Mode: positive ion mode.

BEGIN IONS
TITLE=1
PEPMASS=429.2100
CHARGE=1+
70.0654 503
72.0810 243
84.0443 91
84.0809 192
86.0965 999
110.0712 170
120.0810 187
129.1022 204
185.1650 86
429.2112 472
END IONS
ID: By mass alone: 86.0965 C5H12N+, 72.0810 C4H10N+, 70.0654 C4H8N+. Commonly read as 86.0965 (leucine or isoleucine immonium), 70.0654 (proline immonium), though other structures fit. Retention time: 3.3 min.

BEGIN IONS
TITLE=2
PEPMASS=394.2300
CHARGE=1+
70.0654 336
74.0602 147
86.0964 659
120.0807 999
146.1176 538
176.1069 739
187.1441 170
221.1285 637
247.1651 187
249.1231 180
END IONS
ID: By mass alone: 146.1176 C7H16NO2+, 86.0964 C5H12N+, 70.0654 C4H8N+. Commonly read as 86.0964 (leucine or isoleucine immonium), 70.0654 (proline immonium), though other structures fit. Retention time: 3.5 min.

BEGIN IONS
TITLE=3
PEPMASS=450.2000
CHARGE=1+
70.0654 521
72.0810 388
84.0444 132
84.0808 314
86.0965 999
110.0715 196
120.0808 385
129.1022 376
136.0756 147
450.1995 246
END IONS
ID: Best ion formula, uncertain: C23H29N3NaO5+. Another ion of the same compound would help confirm this. Estimated probability 0.66. Retention time: 3.6 min.

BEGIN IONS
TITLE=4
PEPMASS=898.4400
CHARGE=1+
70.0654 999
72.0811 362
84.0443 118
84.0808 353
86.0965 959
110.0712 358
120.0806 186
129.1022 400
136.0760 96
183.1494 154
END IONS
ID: By mass alone: 86.0965 C5H12N+, 72.0811 C4H10N+, 70.0654 C4H8N+. Commonly read as 86.0965 (leucine or isoleucine immonium), 70.0654 (proline immonium), though other structures fit. Retention time: 3.7 min.

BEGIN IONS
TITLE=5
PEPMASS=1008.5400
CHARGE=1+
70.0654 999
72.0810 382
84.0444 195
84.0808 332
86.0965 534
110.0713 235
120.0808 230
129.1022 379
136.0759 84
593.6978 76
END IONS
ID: By mass alone: 86.0965 C5H12N+, 72.0810 C4H10N+, 70.0654 C4H8N+. Commonly read as 86.0965 (leucine or isoleucine immonium), 70.0654 (proline immonium), though other structures fit. Retention time: 3.7 min.

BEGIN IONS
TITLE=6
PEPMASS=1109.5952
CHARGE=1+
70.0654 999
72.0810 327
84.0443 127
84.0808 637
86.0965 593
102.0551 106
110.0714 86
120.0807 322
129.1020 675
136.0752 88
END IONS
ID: By mass alone: 86.0965 C5H12N+, 84.0808 C5H10N+, 70.0654 C4H8N+. Commonly read as 86.0965 (leucine or isoleucine immonium), 84.0808 (lysine or pipecolate immonium), 70.0654 (proline immonium), though other structures fit. Retention time: 3.7 min.

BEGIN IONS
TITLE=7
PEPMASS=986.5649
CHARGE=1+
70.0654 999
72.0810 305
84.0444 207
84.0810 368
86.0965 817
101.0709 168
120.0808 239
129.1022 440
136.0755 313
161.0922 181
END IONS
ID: By mass alone: 86.0965 C5H12N+, 84.0810 C5H10N+, 70.0654 C4H8N+. Commonly read as 86.0965 (leucine or isoleucine immonium), 84.0810 (lysine or pipecolate immonium), 70.0654 (proline immonium), though other structures fit. Retention time: 3.8 min.

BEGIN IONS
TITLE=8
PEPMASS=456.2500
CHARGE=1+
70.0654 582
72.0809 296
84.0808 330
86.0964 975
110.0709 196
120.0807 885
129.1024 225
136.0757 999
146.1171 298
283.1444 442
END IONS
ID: By mass alone: 136.0757 C8H10NO+, 86.0964 C5H12N+, 70.0654 C4H8N+. Commonly read as 136.0757 (tyrosine immonium), 86.0964 (leucine or isoleucine immonium), 70.0654 (proline immonium), though other structures fit. Retention time: 3.8 min.

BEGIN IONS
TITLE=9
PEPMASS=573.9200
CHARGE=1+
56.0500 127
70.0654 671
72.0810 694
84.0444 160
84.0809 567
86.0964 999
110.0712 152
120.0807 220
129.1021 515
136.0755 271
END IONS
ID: By mass alone: 86.0964 C5H12N+, 72.0810 C4H10N+, 70.0654 C4H8N+. Commonly read as 86.0964 (leucine or isoleucine immonium), 70.0654 (proline immonium), though other structures fit. Retention time: 3.8 min.

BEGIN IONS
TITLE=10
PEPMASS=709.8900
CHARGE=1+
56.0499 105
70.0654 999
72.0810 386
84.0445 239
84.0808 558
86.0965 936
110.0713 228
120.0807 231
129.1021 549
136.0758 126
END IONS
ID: By mass alone: 86.0965 C5H12N+, 84.0808 C5H10N+, 70.0654 C4H8N+. Commonly read as 86.0965 (leucine or isoleucine immonium), 84.0808 (lysine or pipecolate immonium), 70.0654 (proline immonium), though other structures fit. Retention time: 3.8 min.

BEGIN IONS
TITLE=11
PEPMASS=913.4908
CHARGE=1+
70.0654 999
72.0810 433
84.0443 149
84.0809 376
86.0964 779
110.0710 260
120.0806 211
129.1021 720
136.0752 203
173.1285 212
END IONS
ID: Best ion formula, uncertain: C38H70N10NaO14+. Another ion of the same compound would help confirm this. Estimated probability 0.67. Retention time: 3.8 min.

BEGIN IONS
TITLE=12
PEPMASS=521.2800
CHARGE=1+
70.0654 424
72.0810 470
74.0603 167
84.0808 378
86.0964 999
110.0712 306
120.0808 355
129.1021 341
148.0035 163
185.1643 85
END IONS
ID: By mass alone: 86.0964 C5H12N+, 72.0810 C4H10N+, 70.0654 C4H8N+. Commonly read as 86.0964 (leucine or isoleucine immonium), 70.0654 (proline immonium), though other structures fit. Retention time: 3.8 min.

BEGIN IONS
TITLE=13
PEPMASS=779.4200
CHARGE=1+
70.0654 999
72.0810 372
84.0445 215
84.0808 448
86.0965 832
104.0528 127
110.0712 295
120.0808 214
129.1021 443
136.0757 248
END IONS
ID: By mass alone: 86.0965 C5H12N+, 84.0808 C5H10N+, 70.0654 C4H8N+. Commonly read as 86.0965 (leucine or isoleucine immonium), 84.0808 (lysine or pipecolate immonium), 70.0654 (proline immonium), though other structures fit. Retention time: 3.8 min.

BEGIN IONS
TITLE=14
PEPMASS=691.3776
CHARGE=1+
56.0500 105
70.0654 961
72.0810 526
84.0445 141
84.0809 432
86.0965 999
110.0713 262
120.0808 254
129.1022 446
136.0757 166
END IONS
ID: By mass alone: 86.0965 C5H12N+, 72.0810 C4H10N+, 70.0654 C4H8N+. Commonly read as 86.0965 (leucine or isoleucine immonium), 70.0654 (proline immonium), though other structures fit. Retention time: 3.9 min.

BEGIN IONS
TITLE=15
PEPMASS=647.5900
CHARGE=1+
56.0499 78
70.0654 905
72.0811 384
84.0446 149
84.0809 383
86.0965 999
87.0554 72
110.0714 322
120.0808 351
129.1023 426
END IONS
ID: By mass alone: 86.0965 C5H12N+, 72.0811 C4H10N+, 70.0654 C4H8N+. Commonly read as 86.0965 (leucine or isoleucine immonium), 70.0654 (proline immonium), though other structures fit. Retention time: 3.9 min.

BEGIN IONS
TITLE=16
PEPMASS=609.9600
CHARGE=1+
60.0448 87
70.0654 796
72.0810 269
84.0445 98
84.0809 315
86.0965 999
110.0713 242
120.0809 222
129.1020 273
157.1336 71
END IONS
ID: By mass alone: 86.0965 C5H12N+, 84.0809 C5H10N+, 70.0654 C4H8N+. Commonly read as 86.0965 (leucine or isoleucine immonium), 84.0809 (lysine or pipecolate immonium), 70.0654 (proline immonium), though other structures fit. Retention time: 4.0 min.

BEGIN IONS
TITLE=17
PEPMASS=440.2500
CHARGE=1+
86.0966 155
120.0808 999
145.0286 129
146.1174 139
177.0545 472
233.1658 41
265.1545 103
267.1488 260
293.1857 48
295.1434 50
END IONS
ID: By mass alone: 146.1174 C7H16NO2+, 86.0966 C5H12N+. Commonly read as 86.0966 (leucine or isoleucine immonium), though other structures fit. Retention time: 4.1 min.

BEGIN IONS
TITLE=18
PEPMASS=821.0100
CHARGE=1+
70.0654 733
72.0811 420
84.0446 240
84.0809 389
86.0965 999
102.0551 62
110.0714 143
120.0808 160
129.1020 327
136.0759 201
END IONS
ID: By mass alone: 86.0965 C5H12N+, 72.0811 C4H10N+, 70.0654 C4H8N+. Commonly read as 86.0965 (leucine or isoleucine immonium), 70.0654 (proline immonium), though other structures fit. Retention time: 4.4 min.

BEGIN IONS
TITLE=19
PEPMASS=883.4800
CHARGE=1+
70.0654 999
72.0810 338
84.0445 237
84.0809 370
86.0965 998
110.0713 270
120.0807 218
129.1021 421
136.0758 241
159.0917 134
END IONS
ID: By mass alone: 86.0965 C5H12N+, 84.0809 C5H10N+, 70.0654 C4H8N+. Commonly read as 86.0965 (leucine or isoleucine immonium), 84.0809 (lysine or pipecolate immonium), 70.0654 (proline immonium), though other structures fit. Retention time: 4.5 min.

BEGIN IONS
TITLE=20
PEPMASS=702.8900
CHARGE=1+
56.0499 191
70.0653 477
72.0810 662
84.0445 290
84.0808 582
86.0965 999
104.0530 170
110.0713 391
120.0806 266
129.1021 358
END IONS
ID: By mass alone: 86.0965 C5H12N+, 84.0808 C5H10N+, 72.0810 C4H10N+. Commonly read as 86.0965 (leucine or isoleucine immonium), 84.0808 (lysine or pipecolate immonium), though other structures fit. Retention time: 5.2 min.

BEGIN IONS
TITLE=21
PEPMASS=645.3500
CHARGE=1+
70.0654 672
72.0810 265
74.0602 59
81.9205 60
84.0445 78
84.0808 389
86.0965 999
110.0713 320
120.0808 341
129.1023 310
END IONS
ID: Best ion formula, uncertain: C36H50N2NaO7+. Another ion of the same compound would help confirm this. Estimated probability 0.61. Retention time: 5.2 min.

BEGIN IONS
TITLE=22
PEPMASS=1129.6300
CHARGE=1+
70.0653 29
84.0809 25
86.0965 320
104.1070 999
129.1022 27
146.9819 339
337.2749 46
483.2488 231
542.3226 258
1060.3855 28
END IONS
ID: By mass alone: 104.1070 C5H14NO+, 86.0965 C5H12N+. Commonly read as 104.1070 (choline), 86.0965 (leucine or isoleucine immonium), though other structures fit. Retention time: 5.9 min.

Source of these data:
Organism: Mus musculus
MS platform: Q Exactive
Material: stomach
Extract: methanol-water (1:1)
Method: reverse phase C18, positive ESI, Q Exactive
Study: ABX 3D Mouse Plates 1-16
